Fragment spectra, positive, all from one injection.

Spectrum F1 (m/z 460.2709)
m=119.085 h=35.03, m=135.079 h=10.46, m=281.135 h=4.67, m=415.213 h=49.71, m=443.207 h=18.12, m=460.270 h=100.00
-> Tentative composition C26H38NO6+. Confidence 0.59. Observed at 0.6 min.
Peak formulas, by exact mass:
460.270 C26H38NO6+ (precursor)
415.213 C24H31O6+ (C2H7N lost)
135.079 C9H11O+
119.085 C9H11+

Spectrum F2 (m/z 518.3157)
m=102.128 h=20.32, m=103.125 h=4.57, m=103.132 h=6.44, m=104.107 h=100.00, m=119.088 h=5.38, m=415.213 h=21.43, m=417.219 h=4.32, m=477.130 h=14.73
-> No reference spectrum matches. Formula: undetermined. By mass alone: 104.107 C5H14NO+, 102.128 C6H16N+. Observed at 0.6 min.

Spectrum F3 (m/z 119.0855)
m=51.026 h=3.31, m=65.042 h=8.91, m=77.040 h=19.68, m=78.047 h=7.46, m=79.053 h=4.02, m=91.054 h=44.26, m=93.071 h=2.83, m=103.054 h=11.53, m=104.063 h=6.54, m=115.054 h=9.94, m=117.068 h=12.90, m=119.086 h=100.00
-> Tentative composition C9H11+. This spectrum alone may not be enough to confirm it. Confidence 0.62. Observed at 0.6 min.
Peak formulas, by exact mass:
119.086 C9H11+ (precursor)
104.063 C8H8+•
103.054 C8H7+ (CH4 lost)
91.054 C7H7+ (C2H4 lost)
79.053 C6H7+ (C3H4 lost)
78.047 C6H6+•

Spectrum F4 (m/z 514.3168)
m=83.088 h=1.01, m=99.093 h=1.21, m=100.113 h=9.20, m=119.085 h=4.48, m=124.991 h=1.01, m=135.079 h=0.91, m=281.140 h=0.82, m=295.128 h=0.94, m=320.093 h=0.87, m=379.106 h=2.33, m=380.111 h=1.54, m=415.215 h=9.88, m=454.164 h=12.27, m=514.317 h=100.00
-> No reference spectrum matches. Formula: undetermined. By mass alone: 119.085 C9H11+, 100.113 C6H14N+. Observed at 0.7 min.

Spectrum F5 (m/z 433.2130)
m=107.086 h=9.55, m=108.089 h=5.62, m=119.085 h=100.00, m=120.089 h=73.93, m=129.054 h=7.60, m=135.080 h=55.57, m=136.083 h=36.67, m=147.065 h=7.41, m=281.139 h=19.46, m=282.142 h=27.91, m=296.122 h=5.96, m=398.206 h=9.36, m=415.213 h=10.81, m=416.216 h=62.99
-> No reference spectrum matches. Formula: undetermined. By mass alone: 119.085 C9H11+, 107.086 C8H11+. Observed at 0.7 min.

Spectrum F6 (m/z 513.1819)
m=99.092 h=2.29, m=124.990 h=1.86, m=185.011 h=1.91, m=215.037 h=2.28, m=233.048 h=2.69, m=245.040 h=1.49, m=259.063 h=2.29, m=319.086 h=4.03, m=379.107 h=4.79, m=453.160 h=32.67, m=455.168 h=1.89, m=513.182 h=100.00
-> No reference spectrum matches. Formula: undetermined. Mass differences fit C2H4O2 to 453.160. By mass alone: 99.092 C5H11N2+. Observed at 0.7 min.

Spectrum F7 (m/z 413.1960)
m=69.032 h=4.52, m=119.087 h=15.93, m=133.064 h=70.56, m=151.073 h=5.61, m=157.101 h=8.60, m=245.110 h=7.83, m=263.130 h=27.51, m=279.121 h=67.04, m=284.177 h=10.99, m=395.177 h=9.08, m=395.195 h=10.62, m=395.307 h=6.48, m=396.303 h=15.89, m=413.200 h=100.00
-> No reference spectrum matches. Formula: undetermined. By mass alone: 157.101 C12H13+, 119.087 C9H11+. Observed at 0.7 min.

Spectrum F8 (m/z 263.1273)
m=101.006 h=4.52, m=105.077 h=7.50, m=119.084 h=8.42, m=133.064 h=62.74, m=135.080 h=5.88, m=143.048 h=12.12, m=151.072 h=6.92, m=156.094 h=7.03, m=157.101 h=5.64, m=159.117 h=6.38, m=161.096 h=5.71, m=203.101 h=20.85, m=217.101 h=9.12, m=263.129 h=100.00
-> Tentative composition C15H19O4+. This scan alone may not settle the call. Confidence 0.88. Observed at 0.8 min.
Peak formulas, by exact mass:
263.129 C15H19O4+ (precursor)
161.096 C11H13O+
159.117 C12H15+
157.101 C12H13+
156.094 C12H12+•
143.048 C10H7O+
135.080 C9H11O+
133.064 C9H9O+

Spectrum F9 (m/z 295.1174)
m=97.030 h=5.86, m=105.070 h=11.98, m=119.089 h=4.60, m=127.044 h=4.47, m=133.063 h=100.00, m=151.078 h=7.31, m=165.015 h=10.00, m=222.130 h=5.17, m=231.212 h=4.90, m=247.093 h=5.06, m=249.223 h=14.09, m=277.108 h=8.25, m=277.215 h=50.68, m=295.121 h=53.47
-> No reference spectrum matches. Formula: undetermined. Mass differences fit C6H10O5 to 133.063. By mass alone: 105.070 C8H9+. Observed at 0.8 min.

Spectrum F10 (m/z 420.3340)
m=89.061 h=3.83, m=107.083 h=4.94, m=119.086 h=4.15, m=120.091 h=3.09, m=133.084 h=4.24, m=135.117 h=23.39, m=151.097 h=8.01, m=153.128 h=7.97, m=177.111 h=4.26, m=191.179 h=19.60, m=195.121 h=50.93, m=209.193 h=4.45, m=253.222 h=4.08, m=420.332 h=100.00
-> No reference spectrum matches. Formula: undetermined. By mass alone: 153.128 C10H17O+, 135.117 C10H15+, 119.086 C9H11+. Observed at 0.8 min.

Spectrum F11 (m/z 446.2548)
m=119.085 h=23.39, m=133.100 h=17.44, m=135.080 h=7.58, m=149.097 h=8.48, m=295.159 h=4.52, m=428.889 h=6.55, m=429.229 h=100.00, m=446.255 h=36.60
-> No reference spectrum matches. Formula: undetermined. Mass differences fit NH3 to 429.229. By mass alone: 149.097 C10H13O+, 119.085 C9H11+. Observed at 0.8 min.

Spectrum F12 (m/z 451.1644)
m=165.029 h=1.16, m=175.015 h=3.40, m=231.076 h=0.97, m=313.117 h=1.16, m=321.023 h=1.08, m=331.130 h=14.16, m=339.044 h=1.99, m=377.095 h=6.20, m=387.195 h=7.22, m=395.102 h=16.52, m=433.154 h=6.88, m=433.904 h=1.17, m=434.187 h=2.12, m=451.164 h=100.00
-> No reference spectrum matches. Formula: undetermined. Mass differences fit H2O to 433.154, C4H8 to 395.102. Observed at 0.8 min.

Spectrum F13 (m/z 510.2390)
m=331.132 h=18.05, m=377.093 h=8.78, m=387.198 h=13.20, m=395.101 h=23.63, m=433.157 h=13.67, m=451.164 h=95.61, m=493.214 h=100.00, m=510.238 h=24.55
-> Likely formula C22H38O8P2 ([M+NH4]+, ion C22H42NO8P2+). This scan alone may not settle the call. Confidence 0.78. Observed at 0.8 min.
Peak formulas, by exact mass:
510.238 C22H42NO8P2+ (precursor)
493.214 C22H39O8P2+ (NH3 lost)
451.164 C19H33O8P2+ (C3H9N lost)
395.101 C15H25O8P2+

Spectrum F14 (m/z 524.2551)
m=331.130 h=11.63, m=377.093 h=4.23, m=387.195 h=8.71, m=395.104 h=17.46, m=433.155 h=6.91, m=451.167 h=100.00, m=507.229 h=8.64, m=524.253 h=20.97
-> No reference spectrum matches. Formula: undetermined. Observed at 0.8 min.

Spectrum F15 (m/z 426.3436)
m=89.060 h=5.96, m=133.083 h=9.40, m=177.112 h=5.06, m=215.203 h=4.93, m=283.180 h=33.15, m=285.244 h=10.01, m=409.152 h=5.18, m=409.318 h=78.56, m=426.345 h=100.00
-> Likely formula C21H44O7 ([M+NH4]+, ion C21H48NO7+). Class: Organooxygen compounds. Confidence 0.89. Observed at 0.9 min.
Peak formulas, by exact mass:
426.345 C21H48NO7+ (precursor)
409.318 C21H45O7+ (NH3 lost)
177.112 C8H17O4+
89.060 C4H9O2+
Possible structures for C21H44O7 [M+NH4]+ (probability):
CCCCCCCCCOCCOCCOCCOCCOCCOCCO (45%)
something else (55%)

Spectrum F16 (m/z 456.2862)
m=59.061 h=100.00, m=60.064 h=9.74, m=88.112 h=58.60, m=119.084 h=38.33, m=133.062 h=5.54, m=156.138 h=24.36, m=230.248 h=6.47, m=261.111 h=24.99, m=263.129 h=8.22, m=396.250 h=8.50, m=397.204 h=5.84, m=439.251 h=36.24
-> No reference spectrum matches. Formula: undetermined. By mass alone: 88.112 C5H14N+, 59.061 C2H7N2+. Observed at 0.9 min.

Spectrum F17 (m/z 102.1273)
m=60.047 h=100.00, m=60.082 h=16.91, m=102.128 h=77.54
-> Tentative composition C6H16N+. Observed at 0.9 min.

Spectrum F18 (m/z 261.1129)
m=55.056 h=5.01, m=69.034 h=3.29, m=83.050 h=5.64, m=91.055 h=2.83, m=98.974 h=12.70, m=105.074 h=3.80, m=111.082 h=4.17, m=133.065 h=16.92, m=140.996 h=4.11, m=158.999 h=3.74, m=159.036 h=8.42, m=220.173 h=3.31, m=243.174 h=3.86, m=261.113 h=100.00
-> Likely formula C15H16O4 ([M+H]+, ion C15H17O4+). Observed at 1.0 min.

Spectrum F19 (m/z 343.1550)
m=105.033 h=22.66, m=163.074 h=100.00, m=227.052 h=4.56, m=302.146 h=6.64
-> [M+H]+ of C20H22O5; a weak lead is Di(propylene glycol) dibenzoate, CC(COCC(C)OC(=O)c1ccccc1)OC(=O)c1ccccc1 or something close to it. This scan alone may not settle the call. Confidence 0.70. Observed at 1.0 min.
Peak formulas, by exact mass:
163.074 C10H11O2+
105.033 C7H5O+
Possible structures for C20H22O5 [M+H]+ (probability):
Di(propylene glycol) dibenzoate, CC(COCC(C)OC(=O)c1ccccc1)OC(=O)c1ccccc1 (43%)
3-(3-benzoyloxypropoxy)propyl benzoate, O=C(OCCCOCCCOC(=O)c1ccccc1)c1ccccc1 (5%)
2-(2-benzoyloxypropoxy)propyl benzoate, CC(COC(=O)c1ccccc1)OCC(C)OC(=O)c1ccccc1 (3%)
something else (49%)

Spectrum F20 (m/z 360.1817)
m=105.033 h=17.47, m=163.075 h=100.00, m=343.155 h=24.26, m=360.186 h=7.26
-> [M+NH4]+ of C20H22O5; a weak lead is Di(propylene glycol) dibenzoate, CC(COCC(C)OC(=O)c1ccccc1)OC(=O)c1ccccc1 or something close to it. Confidence 0.58. Observed at 1.0 min.
Peak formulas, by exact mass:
343.155 C20H23O5+ (NH3 lost)
163.075 C10H11O2+
105.033 C7H5O+
Possible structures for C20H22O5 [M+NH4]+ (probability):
Di(propylene glycol) dibenzoate, CC(COCC(C)OC(=O)c1ccccc1)OC(=O)c1ccccc1 (40%)
3-(3-benzoyloxypropoxy)propyl benzoate, O=C(OCCCOCCCOC(=O)c1ccccc1)c1ccccc1 (8%)
2-(2-benzoyloxypropoxy)propyl benzoate, CC(COC(=O)c1ccccc1)OCC(C)OC(=O)c1ccccc1 (4%)
2-(1-benzoyloxypropan-2-yloxy)propyl benzoate, CC(COC(=O)c1ccccc1)OC(C)COC(=O)c1ccccc1 (3%)
something else (45%)

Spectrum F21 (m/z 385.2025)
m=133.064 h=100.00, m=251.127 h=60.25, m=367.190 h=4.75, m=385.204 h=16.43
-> Likely formula C23H28O5 ([M+H]+, ion C23H29O5+). Observed at 1.0 min.

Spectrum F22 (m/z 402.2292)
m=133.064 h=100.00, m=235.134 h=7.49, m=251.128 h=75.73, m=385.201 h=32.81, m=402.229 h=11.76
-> Tentative composition C23H32NO5+. Confidence 0.67. Observed at 1.0 min.
Peak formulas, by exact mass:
402.229 C23H32NO5+ (precursor)
385.201 C23H29O5+ (NH3 lost)
251.128 C14H19O4+
235.134 C14H19O3+
133.064 C9H9O+

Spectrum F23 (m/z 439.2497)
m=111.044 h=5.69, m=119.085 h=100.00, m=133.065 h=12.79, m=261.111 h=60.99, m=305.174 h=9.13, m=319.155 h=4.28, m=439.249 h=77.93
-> Tentative composition C27H35O5+. Confidence 0.57. Observed at 1.0 min.
Peak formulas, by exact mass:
439.249 C27H35O5+ (precursor)
319.155 C18H23O5+
305.174 C18H25O4+
261.111 C15H17O4+
133.065 C9H9O+
119.085 C9H11+
111.044 C6H7O2+

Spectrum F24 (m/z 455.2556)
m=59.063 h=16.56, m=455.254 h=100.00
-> Tentative composition C26H35N2O5+. Another ion of the same compound would help confirm this. Observed at 1.0 min.

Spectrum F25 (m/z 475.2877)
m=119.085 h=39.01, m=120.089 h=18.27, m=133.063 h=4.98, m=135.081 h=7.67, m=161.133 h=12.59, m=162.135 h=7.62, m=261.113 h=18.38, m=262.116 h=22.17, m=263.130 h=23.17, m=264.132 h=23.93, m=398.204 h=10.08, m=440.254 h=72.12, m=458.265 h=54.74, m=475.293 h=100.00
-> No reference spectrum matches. Formula candidates: C23H40N4NaO5+ (score 0.12, explains 88%). By mass alone: 161.133 C12H17+, 119.085 C9H11+. Observed at 1.0 min.

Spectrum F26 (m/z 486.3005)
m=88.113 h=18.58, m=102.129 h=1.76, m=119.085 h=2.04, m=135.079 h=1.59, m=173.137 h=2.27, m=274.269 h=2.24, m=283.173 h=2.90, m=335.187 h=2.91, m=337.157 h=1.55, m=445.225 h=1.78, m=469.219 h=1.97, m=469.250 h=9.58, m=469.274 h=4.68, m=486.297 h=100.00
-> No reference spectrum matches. Formula: undetermined. Mass differences fit NH3 to 469.274. By mass alone: 102.129 C6H16N+, 88.113 C5H14N+. Observed at 1.0 min.

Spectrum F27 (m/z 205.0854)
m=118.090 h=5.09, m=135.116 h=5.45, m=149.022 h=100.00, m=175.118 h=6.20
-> Composition C12H13O3+; not identified further. This scan alone may not settle the call. Observed at 1.0 min.

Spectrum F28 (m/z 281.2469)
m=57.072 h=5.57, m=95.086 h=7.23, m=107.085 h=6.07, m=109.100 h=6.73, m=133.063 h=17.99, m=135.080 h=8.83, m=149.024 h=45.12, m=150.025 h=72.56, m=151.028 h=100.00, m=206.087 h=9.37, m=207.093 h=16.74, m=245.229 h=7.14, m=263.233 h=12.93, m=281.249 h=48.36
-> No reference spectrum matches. Formula: undetermined. By mass alone: 107.085 C8H11+, 95.086 C7H11+. Observed at 1.0 min.

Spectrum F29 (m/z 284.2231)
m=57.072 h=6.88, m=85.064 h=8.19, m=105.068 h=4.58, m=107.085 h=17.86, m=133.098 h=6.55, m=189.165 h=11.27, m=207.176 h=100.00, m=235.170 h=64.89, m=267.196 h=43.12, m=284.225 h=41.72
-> Tentatively Juvabione, COC(=O)C1=CCC(C(C)CC(=O)CC(C)C)CC1 (C16H26O3, [M+NH4]+). Confidence 0.51. Observed at 1.0 min.
Peak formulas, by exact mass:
284.225 C16H30NO3+ (precursor)
267.196 C16H27O3+ (NH3 lost)
235.170 C15H23O2+ (CH7NO lost)
207.176 C14H23O+ (C2H7NO2 lost)
189.165 C14H21+ (C2H9NO3 lost)
107.085 C8H11+
85.064 C5H9O+
Possible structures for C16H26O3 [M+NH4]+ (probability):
Juvabione, COC(=O)C1=CCC(C(C)CC(=O)CC(C)C)CC1 (51%)
something else (49%)

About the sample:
Run type: pooled QC
Data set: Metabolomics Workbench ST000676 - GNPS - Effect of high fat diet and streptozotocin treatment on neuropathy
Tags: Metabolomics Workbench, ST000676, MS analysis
